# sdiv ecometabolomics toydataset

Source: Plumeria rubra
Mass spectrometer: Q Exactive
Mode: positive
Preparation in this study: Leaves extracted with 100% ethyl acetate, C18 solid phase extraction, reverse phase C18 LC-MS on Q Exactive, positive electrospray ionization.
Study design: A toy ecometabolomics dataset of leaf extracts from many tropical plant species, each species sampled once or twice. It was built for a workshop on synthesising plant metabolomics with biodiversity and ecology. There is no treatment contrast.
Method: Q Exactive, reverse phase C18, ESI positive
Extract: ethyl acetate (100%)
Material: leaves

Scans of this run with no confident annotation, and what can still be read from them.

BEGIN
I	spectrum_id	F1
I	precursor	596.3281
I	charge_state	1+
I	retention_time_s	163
57.034=62.2 = C3H5O+|67.055=100.0 = C5H7+
69.034=27.3 = C4H5O+|79.055=69.9 = C6H7+
81.034=35.2 = C5H5O+|81.071=68.5 = C6H9+
83.050=31.0 = C5H7O+|83.086=26.6 = C6H11+
85.029=26.3 = C4H5O2+|91.055=75.6 = C7H7+
93.070=94.7 = C7H9+|95.050=27.9 = C6H7O+
95.086=50.0 = C7H11+|105.070=49.4 = C8H9+
107.086=36.8 = C8H11+|109.065=25.4 = C7H9O+
109.102=61.7 = C8H13+|117.070=38.5 = C9H9+
119.086=58.7 = C9H11+|121.101=64.8 = C9H13+
131.085=62.4 = C10H11+|145.101=32.8 = C11H13+
159.116=26.7 = C12H15+|229.143=77.7 = C12H21O4+
241.143=78.6 = C13H21O4+|273.184=35.7 = C18H25O2+
307.190=28.4 = C18H27O4+|347.223=26.7
END
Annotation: Best ion formula, uncertain: C27H50NO13+.

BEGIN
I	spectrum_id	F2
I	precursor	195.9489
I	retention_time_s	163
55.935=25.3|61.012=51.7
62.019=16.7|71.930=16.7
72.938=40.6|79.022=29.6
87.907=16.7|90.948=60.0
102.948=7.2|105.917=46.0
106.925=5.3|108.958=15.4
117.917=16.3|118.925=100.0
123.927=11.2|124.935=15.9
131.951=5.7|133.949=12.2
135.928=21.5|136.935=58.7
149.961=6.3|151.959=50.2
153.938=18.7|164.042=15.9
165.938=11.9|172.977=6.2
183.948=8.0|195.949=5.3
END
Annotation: Likely inorganic or metal-containing ion.

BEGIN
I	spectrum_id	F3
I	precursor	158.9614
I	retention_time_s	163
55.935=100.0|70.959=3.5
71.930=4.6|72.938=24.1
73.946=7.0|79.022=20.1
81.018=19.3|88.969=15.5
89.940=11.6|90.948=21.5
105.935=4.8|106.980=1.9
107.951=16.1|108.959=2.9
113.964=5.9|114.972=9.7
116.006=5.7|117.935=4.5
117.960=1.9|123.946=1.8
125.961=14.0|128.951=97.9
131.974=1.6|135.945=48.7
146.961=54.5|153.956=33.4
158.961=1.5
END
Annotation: Likely inorganic or metal-containing ion.

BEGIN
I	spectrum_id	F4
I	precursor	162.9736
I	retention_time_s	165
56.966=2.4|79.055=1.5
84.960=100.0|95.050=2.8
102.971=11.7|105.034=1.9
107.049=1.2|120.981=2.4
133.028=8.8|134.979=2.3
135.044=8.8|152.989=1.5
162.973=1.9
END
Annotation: Probably not a sample metabolite as such: calcium adduct ion, CaC3H7O3S+.

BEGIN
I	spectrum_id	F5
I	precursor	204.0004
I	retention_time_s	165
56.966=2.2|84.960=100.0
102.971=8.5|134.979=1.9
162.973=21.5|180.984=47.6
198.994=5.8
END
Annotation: Likely inorganic or metal-containing ion.

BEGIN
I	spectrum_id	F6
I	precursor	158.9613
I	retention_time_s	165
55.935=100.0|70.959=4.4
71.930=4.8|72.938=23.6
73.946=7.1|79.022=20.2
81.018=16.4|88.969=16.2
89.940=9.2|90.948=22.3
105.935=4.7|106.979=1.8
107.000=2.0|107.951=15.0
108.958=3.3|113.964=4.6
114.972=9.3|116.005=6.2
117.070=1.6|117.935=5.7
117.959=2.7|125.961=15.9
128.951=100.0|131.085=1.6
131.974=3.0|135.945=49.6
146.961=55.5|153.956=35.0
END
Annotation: Likely inorganic or metal-containing ion.

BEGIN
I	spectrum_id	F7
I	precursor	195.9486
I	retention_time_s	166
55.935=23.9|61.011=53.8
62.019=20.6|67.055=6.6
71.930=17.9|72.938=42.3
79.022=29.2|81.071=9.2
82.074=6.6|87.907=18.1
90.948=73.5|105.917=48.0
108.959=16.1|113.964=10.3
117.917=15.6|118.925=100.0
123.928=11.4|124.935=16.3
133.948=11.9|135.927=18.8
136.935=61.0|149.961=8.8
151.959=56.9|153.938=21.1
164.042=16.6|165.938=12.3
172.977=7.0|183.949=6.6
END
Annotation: Likely inorganic or metal-containing ion.

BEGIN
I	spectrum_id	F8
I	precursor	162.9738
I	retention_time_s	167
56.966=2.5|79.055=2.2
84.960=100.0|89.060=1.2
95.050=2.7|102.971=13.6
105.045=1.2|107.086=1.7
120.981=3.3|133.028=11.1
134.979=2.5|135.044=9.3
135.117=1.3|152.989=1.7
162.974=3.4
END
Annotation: Probably not a sample metabolite as such: calcium adduct ion, CaC3H7O3S+.

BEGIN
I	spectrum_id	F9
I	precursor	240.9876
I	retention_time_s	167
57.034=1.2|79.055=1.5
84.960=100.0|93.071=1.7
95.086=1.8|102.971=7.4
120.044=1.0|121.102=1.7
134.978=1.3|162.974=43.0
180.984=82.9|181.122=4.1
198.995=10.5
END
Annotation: Likely inorganic or metal-containing ion.

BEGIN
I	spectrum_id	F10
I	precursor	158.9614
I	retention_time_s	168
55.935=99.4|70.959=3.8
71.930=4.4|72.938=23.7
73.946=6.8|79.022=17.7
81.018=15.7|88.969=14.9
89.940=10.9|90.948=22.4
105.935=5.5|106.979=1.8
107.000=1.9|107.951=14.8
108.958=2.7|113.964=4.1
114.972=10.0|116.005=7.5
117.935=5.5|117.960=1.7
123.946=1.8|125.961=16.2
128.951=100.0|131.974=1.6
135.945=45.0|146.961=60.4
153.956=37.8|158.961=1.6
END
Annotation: Likely inorganic or metal-containing ion.

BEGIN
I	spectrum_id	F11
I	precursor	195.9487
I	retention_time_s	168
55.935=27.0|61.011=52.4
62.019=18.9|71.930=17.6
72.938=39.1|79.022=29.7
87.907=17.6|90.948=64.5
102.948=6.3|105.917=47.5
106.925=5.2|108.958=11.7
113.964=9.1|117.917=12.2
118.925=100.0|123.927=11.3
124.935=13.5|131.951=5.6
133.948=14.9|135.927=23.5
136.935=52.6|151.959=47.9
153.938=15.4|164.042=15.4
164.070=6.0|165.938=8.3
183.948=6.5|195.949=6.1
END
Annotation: Likely inorganic or metal-containing ion.

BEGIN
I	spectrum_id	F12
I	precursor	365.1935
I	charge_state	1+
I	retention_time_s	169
81.071=7.1 = C6H9+|91.054=5.2 = C7H7+
93.032=8.9 = C4H6NaO+|95.086=4.8 = C7H11+
104.967=5.0|110.118=4.3
138.951=4.2|148.829=4.4
168.194=5.2|191.103=4.6
205.084=5.7 = C10H14NaO3+ (C8H16O3 lost)|207.099=17.8 = C10H16NaO3+ (C8H14O3 lost)
222.124=5.9|245.116=4.7 = C13H18NaO3+ (C5H12O3 lost)
251.127=6.2|319.150=20.2
365.192=100.0 = precursor
END
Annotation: Best ion formula, uncertain: C18H30NaO6+.

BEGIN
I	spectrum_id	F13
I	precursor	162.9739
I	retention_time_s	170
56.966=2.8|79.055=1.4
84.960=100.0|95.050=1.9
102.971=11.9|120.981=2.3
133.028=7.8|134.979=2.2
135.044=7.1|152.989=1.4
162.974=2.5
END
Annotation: Probably not a sample metabolite as such: calcium adduct ion, CaC3H7O3S+.

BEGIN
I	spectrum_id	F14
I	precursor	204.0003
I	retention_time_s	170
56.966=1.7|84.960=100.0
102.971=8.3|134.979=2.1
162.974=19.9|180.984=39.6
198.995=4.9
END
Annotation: Likely inorganic or metal-containing ion.

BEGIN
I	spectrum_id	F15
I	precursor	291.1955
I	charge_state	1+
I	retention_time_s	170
55.055=9.0 = C4H7+|67.055=12.4 = C5H7+
79.055=10.4 = C6H7+|81.070=15.9 = C6H9+
91.055=14.6 = C7H7+|93.070=19.3 = C7H9+ (C11H18O3 lost)
95.049=9.0 = C6H7O+ (C12H20O2 lost)|95.086=12.6 = C7H11+ (C11H16O3 lost)
105.070=16.5 = C8H9+ (C10H18O3 lost)|107.086=13.2 = C8H11+ (C10H16O3 lost)
109.065=8.5 = C7H9O+ (C11H18O2 lost)|117.070=7.9 = C9H9+ (C9H18O3 lost)
119.086=26.6 = C9H11+ (C9H16O3 lost)|121.101=8.0 = C9H13+ (C9H14O3 lost)
131.086=21.9 = C10H11+ (C8H16O3 lost)|133.101=19.8 = C10H13+ (C8H14O3 lost)
135.080=12.3 = C9H11O+ (C9H16O2 lost)|143.085=9.6 = C11H11+ (C7H16O3 lost)
145.101=22.0 = C11H13+ (C7H14O3 lost)|147.080=11.9 = C10H11O+ (C8H16O2 lost)
149.095=10.9|157.100=9.8
161.096=27.3 = C11H13O+ (C7H14O2 lost)|245.189=19.7
255.174=11.9 = C18H23O+ (2 H2O lost)|257.136=11.3
273.184=100.0|291.194=42.7 = precursor
END
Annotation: Composition C18H27O3+; not identified further.

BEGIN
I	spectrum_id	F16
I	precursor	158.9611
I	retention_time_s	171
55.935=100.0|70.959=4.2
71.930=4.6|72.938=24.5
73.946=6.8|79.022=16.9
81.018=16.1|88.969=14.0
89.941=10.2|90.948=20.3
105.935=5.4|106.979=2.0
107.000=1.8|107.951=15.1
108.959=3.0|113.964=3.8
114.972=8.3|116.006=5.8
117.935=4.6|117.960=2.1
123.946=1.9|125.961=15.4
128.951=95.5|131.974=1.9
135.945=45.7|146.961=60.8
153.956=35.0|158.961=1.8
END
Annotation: Likely inorganic or metal-containing ion.

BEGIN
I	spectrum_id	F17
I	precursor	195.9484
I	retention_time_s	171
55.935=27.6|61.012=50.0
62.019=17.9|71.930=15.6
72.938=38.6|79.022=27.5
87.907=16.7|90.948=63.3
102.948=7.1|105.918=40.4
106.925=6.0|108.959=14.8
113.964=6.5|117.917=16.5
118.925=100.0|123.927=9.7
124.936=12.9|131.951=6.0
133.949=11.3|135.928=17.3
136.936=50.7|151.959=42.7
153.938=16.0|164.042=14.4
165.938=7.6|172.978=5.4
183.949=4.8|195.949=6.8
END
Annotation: Likely inorganic or metal-containing ion.

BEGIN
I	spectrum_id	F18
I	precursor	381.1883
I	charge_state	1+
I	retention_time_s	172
79.016=2.8 = C3H4NaO+|82.003=5.5
93.032=24.0 = C4H6NaO+|95.011=3.0 = C3H4NaO2+
107.010=4.7 = C4H4NaO2+|109.101=3.1 = C8H13+
121.026=14.7 = C5H6NaO2+|122.034=18.1
166.096=5.9|191.069=10.1 = C9H12NaO3+ (C9H18O4 lost)
193.083=5.4 = C9H14NaO3+ (C9H16O4 lost)|195.099=54.1 = C9H16NaO3+ (C9H14O4 lost)
207.099=49.2 = C10H16NaO3+ (C8H14O4 lost)|209.078=38.7 = C9H14NaO4+ (C9H16O3 lost)
213.110=4.1 = C9H18NaO4+ (C9H12O3 lost)|251.125=15.6 = C12H20NaO4+ (C6H10O3 lost)
305.136=4.1 = C15H22NaO5+ (C3H8O2 lost)|358.729=2.5
363.215=3.4|381.188=100.0 = precursor
END
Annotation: C18H30NaO7+; most likely C18H30O7 as [M+Na]+. No structure assigned.

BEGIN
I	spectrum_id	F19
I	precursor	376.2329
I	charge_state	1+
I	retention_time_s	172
55.055=9.9 = C4H7+|57.034=11.2 = C3H5O+
59.050=29.4 = C3H7O+|67.055=97.8 = C5H7+
69.034=8.5 = C4H5O+|69.071=10.3 = C5H9+
79.055=18.9 = C6H7+|81.034=13.1 = C5H5O+
81.070=21.9 = C6H9+|83.050=9.6 = C5H7O+
83.086=10.6 = C6H11+|85.029=28.5 = C4H5O2+
91.055=11.8 = C7H7+|93.070=14.6 = C7H9+
95.049=9.7 = C6H7O+|95.086=12.2 = C7H11+
97.065=15.0 = C6H9O+|97.101=6.3 = C7H13+
105.070=7.2 = C8H9+|107.086=9.1 = C8H11+
109.101=100.0 = C8H13+|111.081=6.2 = C7H11O+
117.070=10.8 = C9H9+|119.086=9.6 = C9H11+
135.080=8.6 = C9H11O+|137.096=6.8 = C9H13O+
155.106=24.4 = C9H15O2+|173.117=50.3 = C9H17O3+
END
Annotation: C18H34NO7+; most likely C18H30O7 as [M+NH4]+. No structure assigned.
